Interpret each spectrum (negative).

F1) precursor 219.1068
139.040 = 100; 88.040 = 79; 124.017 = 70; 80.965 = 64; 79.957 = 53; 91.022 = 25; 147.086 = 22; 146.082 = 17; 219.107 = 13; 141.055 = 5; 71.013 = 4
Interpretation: No annotation.

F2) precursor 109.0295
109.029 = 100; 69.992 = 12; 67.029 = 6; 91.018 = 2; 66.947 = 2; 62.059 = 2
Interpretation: Ion C6H5O2-, likely [M-H]- of C6H6O2; structure open.

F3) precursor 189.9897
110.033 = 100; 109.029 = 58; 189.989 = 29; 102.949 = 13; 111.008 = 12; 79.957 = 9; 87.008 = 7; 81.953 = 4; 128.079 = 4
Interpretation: Precursor loses SO3 to 110.033. Low-mass fragments fit 111.008 C5H3O3-, 109.029 C6H5O2-, 87.008 C3H3O3-.

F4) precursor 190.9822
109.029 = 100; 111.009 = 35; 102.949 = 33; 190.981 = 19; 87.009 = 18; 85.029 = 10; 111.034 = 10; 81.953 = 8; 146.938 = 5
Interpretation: Low-mass fragments fit 87.009 C3H3O3-.

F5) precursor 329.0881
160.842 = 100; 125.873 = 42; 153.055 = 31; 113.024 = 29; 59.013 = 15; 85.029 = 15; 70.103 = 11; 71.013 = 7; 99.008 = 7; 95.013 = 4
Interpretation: Ion C14H17O9-, likely [M-H]- of C14H18O9; structure open. Some main peaks are unassigned, so the spectrum may be mixed.

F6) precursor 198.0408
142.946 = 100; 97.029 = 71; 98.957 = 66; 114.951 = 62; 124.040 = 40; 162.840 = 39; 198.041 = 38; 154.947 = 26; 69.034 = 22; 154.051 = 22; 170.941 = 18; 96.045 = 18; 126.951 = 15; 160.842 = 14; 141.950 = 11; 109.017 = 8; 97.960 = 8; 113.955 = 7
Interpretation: Ion C8H8NO5-, likely [M-H]- of C8H9NO5; structure open. Some main peaks are unassigned, so the spectrum may be mixed.

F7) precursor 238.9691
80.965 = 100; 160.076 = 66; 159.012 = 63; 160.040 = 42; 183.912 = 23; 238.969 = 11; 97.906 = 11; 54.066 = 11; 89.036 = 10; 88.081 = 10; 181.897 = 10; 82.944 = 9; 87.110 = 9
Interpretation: Tentative composition C6H7O6S2-.

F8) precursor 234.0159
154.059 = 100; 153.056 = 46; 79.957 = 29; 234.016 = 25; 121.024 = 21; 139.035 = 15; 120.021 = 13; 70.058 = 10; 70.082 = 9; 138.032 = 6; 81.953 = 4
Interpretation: Precursor loses SO3 to 154.059. Low-mass fragments fit 153.056 C8H9O3-.

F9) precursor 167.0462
67.019 = 100 "C4H3O-"; 66.035 = 95 "C4H4N-"; 123.056 = 49 "C6H7N2O-"; 124.040 = 28 "C6H6NO2-"; 66.011 = 26 "C4H2O-•"; 74.024 = 16 "C2H4NO2-"; 100.004 = 15 "C3H2NO3-"; 95.014 = 12 "C5H3O2-"
Interpretation: Tentatively 2-(1H-pyrrole-2-carbonylamino)acetic acid, O=C(O)CNC(=O)c1ccc[nH]1 (C7H8N2O3, [M-H]-).
Structure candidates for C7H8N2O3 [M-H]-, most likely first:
  2-(1H-pyrrole-2-carbonylamino)acetic acid, O=C(O)CNC(=O)c1ccc[nH]1 (0.53)
  something else (0.47)

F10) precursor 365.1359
245.093 = 100 "C13H13N2O3-"; 130.066 = 65 "C9H8N-"; 365.134 = 29 "precursor"; 158.061 = 22 "C10H8NO-"; 183.092 = 12 "C12H11N2-"; 74.024 = 10 "C2H4NO2-"; 142.067 = 10 "C10H8N-"; 102.020 = 9 "C3H4NO3-"; 208.075 = 7; 201.102 = 7; 156.082 = 7 "C11H10N-"; 255.090 = 7; 217.099 = 6 "C12H13N2O2-"; 98.128 = 5
Interpretation: Tentatively Tryptophan 2-C-mannoside, NC(Cc1c(C2OC(CO)C(O)C(O)C2O)[nH]c2ccccc12)C(=O)O (C17H22N2O7, [M-H]-).
Structure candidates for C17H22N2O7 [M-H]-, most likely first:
  Tryptophan 2-C-mannoside, NC(Cc1c(C2OC(CO)C(O)C(O)C2O)[nH]c2ccccc12)C(=O)O (0.64)
  O=C(O)C1Cc2c([nH]c3ccccc23)C(C(O)C(O)C(O)C(O)CO)N1 (0.05)
  NC(Cc1c[nH]c2ccccc12)C(=O)C(O)C(=O)C(O)C(O)C(O)CO (0.03)
  something else (0.28)

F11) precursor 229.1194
187.109 = 100 "C8H15N2O3-"; 229.119 = 45 "precursor"; 58.029 = 34 "C2H4NO-"; 145.098 = 11 "C6H13N2O2-"; 143.119 = 7 "C7H15N2O-"
Interpretation: [M-H]- of C10H18N2O4, probably N,N'-Diacetyl-lysine, CC(=O)NCCCCC(NC(C)=O)C(=O)O.
Structure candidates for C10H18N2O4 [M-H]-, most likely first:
  N,N'-Diacetyl-lysine, CC(=O)NCCCCC(NC(C)=O)C(=O)O (0.71)
  something else (0.29)

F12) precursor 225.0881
181.098 = 100 "C9H13N2O2-"; 82.030 = 99 "C4H4NO-"; 225.088 = 50 "precursor"; 112.040 = 11 "C5H6NO2-"; 114.056 = 7 "C5H8NO2-"; 153.067 = 5 "C7H9N2O2-"; 52.019 = 4 "C3H2N-"
Interpretation: [M-H]- of C10H14N2O4; probably PyroGlu-Pro, O=C1CCC(C(=O)N2CCCC2C(=O)O)N1 or a near isomer.
Structure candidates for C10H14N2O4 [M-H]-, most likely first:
  PyroGlu-Pro, O=C1CCC(C(=O)N2CCCC2C(=O)O)N1 (0.85)
  CC1NC(C(=O)N2CCCC2C(=O)O)=CO1 (0.05)
  something else (0.10)

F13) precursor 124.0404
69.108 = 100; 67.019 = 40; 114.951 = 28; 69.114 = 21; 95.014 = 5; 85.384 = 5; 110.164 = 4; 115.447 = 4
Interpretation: Ion C6H6NO2-, likely [M-H]- of C6H7NO2; structure open. Some main peaks are unassigned, so the spectrum may be mixed.

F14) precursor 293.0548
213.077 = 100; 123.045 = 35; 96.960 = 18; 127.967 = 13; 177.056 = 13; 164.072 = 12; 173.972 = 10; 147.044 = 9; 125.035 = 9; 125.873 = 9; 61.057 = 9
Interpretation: Low-mass fragments fit 125.035 C5H5N2O2-, 123.045 C7H7O2-.

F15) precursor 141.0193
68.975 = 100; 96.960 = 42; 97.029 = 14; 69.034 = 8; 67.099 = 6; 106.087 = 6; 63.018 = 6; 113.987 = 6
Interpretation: Ion C6H5O4-, likely [M-H]- of C6H6O4; structure open. Some main peaks are unassigned, so the spectrum may be mixed.
